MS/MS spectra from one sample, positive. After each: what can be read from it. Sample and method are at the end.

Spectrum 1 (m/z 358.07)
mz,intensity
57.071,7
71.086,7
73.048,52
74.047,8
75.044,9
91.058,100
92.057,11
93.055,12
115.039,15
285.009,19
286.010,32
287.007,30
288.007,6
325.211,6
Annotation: Fragments with one fitting formula: 115.039 C5H7O3+, 93.055 C3H9O3+, 75.044 C3H7O2+, 71.086 C5H11+, 57.071 C4H9+. RT = 11.8 min

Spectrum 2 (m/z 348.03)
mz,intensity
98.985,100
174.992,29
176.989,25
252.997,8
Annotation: Unassigned. RT = 11.8 min

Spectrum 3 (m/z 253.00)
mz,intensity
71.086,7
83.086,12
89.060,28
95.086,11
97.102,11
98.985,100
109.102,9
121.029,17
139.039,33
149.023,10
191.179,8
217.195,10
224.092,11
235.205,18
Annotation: No annotation. RT = 11.8 min

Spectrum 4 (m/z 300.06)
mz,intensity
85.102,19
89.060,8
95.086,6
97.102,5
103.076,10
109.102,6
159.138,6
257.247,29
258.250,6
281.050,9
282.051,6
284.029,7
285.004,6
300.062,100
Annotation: Fragments with one fitting formula: 97.102 C7H13+, 95.086 C7H11+, 89.060 C4H9O2+, 85.102 C6H13+. Often a marker: 89.060 (polyethylene glycol unit); isomers are possible. RT = 11.8 min

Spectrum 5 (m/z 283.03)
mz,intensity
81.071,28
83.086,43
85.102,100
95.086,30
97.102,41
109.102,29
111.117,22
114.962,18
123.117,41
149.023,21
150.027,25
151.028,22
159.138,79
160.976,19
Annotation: Fragments with one fitting formula: 81.071 C6H9+. RT = 11.9 min

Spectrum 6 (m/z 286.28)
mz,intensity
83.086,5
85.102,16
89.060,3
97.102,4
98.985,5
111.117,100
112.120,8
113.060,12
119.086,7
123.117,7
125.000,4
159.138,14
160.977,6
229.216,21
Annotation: Fragments with one fitting formula: 85.102 C6H13+, 83.086 C6H11+. RT = 11.9 min

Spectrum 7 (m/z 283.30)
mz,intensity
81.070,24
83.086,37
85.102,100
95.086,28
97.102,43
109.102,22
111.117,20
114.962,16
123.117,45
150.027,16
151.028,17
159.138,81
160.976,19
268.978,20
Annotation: Fragments with one fitting formula: 111.117 C8H15+, 97.102 C7H13+, 85.102 C6H13+, 83.086 C6H11+, 81.070 C6H9+. RT = 11.9 min

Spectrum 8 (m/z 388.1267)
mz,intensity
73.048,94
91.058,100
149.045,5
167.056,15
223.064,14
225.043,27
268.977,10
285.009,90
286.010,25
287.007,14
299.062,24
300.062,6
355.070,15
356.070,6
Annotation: Reads as siloxane background ion. RT = 11.9 min

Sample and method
Organism: Theonella swinhoei
Mass spectrometer: Q Exactive
Study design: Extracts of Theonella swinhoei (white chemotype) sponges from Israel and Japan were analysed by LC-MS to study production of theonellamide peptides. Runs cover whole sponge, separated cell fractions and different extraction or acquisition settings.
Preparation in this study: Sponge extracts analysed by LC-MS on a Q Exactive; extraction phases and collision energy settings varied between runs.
Title: Theonella swinhoei (white chemotype)
